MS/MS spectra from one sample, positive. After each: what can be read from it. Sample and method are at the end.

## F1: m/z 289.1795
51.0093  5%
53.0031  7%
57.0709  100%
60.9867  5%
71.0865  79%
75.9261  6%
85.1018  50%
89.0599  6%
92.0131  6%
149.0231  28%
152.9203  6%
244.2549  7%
Best ion formula, uncertain: C18H25O3+. This ion alone may not settle the call. Elutes at 2569 s.

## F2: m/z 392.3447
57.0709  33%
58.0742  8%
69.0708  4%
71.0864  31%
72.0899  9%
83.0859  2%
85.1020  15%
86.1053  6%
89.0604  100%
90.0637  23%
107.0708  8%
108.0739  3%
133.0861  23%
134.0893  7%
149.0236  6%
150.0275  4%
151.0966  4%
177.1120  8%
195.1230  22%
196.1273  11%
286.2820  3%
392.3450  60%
Best ion formula, uncertain: C22H47O5+. What was isolated is the M+1 isotope of that ion. Elutes at 2658 s.

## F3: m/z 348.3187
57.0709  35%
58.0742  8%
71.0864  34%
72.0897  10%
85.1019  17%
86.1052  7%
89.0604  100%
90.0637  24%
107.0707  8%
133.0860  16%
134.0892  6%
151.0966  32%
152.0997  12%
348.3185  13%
Best ion formula, uncertain: C20H43O4+. What was isolated is the M+1 isotope of that ion. Elutes at 2663 s.

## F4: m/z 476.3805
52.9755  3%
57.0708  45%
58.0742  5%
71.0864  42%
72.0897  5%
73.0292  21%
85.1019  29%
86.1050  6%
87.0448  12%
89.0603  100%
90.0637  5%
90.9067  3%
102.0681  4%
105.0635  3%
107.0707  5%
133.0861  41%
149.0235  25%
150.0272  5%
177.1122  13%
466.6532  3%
Best ion formula, uncertain: C30H51O4+. What was isolated is the M+1 isotope of that ion. Elutes at 2686 s.

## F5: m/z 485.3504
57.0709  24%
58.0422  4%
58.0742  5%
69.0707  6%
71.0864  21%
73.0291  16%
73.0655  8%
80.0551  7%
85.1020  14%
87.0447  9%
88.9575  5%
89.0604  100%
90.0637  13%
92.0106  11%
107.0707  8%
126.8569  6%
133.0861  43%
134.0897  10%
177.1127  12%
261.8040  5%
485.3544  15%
Low-mass fragments fit 133.0861 C6H13O3+, 107.0707 C4H11O3+, 89.0604 C4H9O2+, 87.0447 C4H7O2+, 85.1020 C6H13+, 73.0655 C4H9O+, 73.0291 C3H5O2+. Often a marker: 133.0861 (polyethylene glycol unit), 89.0604 (polyethylene glycol unit); isomers are possible. No formula scored well. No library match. Elutes at 2686 s.

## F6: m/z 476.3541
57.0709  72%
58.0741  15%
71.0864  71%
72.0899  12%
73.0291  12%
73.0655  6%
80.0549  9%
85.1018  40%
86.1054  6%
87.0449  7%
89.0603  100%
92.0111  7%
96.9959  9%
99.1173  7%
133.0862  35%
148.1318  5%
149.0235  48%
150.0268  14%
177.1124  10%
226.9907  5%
Low-mass fragments fit 149.0235 C8H5O3+, 133.0862 C6H13O3+, 99.1173 C7H15+, 89.0603 C4H9O2+, 87.0449 C4H7O2+, 85.1018 C6H13+, 73.0291 C3H5O2+, 71.0864 C5H11+. Often a marker: 149.0235 (phthalate), 133.0862 (polyethylene glycol unit), 89.0603 (polyethylene glycol unit); isomers are possible. No formula scored well. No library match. Elutes at 2690 s.

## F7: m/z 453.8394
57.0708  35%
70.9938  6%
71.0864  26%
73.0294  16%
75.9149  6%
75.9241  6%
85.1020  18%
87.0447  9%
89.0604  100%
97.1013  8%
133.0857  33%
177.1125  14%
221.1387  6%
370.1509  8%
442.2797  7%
Low-mass fragments fit 97.1013 C7H13+, 89.0604 C4H9O2+, 87.0447 C4H7O2+, 85.1020 C6H13+, 71.0864 C5H11+. Often a marker: 89.0604 (polyethylene glycol unit); isomers are possible. No formula scored well. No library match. Elutes at 2690 s.

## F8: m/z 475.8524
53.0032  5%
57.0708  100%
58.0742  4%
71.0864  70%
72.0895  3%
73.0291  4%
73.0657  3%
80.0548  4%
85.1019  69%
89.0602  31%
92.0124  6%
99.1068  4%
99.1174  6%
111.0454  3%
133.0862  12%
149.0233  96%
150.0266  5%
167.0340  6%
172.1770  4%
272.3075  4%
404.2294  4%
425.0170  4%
Low-mass fragments fit 133.0862 C6H13O3+, 99.1174 C7H15+, 89.0602 C4H9O2+, 85.1019 C6H13+. Often a marker: 89.0602 (polyethylene glycol unit); isomers are possible. No formula scored well. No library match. Elutes at 2694 s.

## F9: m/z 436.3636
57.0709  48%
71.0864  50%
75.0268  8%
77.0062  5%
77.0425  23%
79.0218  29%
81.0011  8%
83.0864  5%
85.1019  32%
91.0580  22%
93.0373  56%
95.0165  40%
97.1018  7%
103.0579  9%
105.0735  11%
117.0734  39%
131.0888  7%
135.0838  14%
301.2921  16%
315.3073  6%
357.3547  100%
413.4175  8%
Low-mass fragments fit 97.1018 C7H13+, 85.1019 C6H13+. No formula scored well. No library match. Elutes at 2706 s.

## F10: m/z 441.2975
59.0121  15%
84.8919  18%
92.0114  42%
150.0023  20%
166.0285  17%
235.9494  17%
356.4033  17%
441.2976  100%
Ion formula C26H42NaO4+; adduct and structure open. This ion alone may not settle the call. Elutes at 2852 s.

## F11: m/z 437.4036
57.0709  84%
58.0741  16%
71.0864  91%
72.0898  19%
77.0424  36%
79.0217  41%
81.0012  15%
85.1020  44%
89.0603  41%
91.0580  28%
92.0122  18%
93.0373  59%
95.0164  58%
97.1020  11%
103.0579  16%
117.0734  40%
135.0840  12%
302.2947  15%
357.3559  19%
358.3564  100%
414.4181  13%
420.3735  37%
Low-mass fragments fit 97.1020 C7H13+, 89.0603 C4H9O2+, 85.1020 C6H13+, 71.0864 C5H11+. Often a marker: 89.0603 (polyethylene glycol unit); isomers are possible. No formula scored well. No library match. Elutes at 2906 s.

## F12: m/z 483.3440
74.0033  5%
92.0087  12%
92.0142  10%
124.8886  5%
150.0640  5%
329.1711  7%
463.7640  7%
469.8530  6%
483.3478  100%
Ion formula C29H48NaO4+; adduct and structure open. This ion alone may not settle the call. Elutes at 3253 s.

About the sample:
MS platform: Q Exactive
Method: iterative inclusion list acquisition
Material: sewage sludge
Project: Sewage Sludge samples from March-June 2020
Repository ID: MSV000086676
